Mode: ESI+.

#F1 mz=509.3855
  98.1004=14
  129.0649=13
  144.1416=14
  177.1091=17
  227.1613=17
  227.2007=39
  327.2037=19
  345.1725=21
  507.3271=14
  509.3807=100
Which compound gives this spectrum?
Tentative composition C30H53O6+. A better scan would help confirm this. tR 8.9 min.

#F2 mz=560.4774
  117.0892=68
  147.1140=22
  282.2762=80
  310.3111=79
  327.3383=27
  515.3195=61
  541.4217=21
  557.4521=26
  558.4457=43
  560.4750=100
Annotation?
Unknown. tR 8.9 min.

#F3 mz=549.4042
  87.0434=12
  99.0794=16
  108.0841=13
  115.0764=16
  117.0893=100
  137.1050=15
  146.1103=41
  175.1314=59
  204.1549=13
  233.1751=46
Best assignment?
Tentative composition C35H53N2O3+. tR 8.9 min.
Peak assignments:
  87.0434 C4H7O2+
  99.0794 C6H11O+
  117.0893 C6H13O2+
  175.1314 C9H19O3+
  233.1751 C15H23NO+•

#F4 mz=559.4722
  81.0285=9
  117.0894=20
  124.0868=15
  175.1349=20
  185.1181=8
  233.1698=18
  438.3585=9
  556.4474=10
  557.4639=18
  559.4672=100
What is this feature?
Tentative composition C36H63O4+. tR 8.9 min.

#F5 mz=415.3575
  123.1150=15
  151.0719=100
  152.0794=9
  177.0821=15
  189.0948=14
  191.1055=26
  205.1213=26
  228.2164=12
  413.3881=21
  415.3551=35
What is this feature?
Tentative composition C28H47O2+. A better scan would help confirm this. tR 9.0 min.

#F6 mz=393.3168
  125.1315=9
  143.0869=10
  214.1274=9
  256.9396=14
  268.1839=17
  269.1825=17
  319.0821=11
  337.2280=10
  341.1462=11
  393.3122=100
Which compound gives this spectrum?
Tentative composition C28H41O+. A better scan would help confirm this. tR 9.0 min.

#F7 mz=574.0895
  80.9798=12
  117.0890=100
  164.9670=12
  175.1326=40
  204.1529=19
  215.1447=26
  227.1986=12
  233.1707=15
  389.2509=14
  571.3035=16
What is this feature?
No confident match or formula. tR 9.1 min.

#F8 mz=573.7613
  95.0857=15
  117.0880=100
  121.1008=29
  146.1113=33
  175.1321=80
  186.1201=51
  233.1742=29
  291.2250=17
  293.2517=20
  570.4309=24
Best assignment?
Fragments with one fitting formula: 121.1008 C9H13+. tR 9.1 min.

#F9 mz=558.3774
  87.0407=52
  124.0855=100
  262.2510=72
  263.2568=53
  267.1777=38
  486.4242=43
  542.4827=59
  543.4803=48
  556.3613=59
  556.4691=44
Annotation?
Fragments with one fitting formula: 124.0855 C6H10N3+. tR 9.1 min.

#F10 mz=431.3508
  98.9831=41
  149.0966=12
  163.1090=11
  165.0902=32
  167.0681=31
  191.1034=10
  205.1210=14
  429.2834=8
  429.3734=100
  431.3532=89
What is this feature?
Fragments with one fitting formula: 165.0902 C10H13O2+. tR 9.1 min.

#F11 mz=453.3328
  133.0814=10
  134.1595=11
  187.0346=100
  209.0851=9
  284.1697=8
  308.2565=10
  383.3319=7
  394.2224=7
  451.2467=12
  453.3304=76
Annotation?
Tentative composition C30H45O3+. A better scan would help confirm this. Much of the strong signal is not assigned to this ion. tR 9.1 min.

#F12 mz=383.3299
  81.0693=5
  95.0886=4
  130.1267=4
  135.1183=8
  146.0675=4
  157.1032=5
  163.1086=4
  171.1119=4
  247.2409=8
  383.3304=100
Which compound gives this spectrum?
Fragments with one fitting formula: 81.0693 C6H9+. tR 9.2 min.

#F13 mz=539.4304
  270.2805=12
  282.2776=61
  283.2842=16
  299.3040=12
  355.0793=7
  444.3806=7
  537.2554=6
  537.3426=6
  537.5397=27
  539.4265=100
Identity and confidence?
Tentative composition C32H59O6+. The call may need more than this one scan. Much of the strong signal is not assigned to this ion. tR 9.2 min.

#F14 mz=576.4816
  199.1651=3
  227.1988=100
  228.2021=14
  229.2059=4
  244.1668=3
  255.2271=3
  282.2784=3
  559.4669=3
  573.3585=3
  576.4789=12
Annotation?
Tentative composition C32H66NO7+. This ion alone may not settle the call. tR 9.2 min.
Peak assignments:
  227.1988 C14H27O2+
  576.4789 C32H66NO7+ (precursor)

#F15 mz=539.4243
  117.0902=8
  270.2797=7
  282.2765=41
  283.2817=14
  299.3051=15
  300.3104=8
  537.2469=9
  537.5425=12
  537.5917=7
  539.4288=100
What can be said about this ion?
Fragments with one fitting formula: 117.0902 C6H13O2+. tR 9.2 min.

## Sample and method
Organism: Homo sapiens
Acquired on: maXis impact HD
Material: stool (fecal swab)
Extract: 90% ethanol-water
Method: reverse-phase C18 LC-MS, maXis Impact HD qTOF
Dataset: American Gut Phase 1 - Metabolomics
Repository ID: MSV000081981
